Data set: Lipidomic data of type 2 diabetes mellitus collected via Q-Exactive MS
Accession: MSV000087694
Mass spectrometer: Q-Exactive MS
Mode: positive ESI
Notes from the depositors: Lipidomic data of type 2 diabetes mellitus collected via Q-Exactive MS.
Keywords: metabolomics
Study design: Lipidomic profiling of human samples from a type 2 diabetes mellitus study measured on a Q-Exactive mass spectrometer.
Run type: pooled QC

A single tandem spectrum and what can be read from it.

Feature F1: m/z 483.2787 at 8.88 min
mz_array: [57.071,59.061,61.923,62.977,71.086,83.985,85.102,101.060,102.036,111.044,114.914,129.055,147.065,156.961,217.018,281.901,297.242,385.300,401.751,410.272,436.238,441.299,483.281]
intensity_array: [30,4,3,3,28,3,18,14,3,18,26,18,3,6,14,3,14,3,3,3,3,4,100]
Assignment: By mass alone: 147.065 C6H11O4+, 129.055 C6H9O3+, 111.044 C6H7O2+, 101.060 C5H9O2+, 85.102 C6H13+, 71.086 C5H11+.
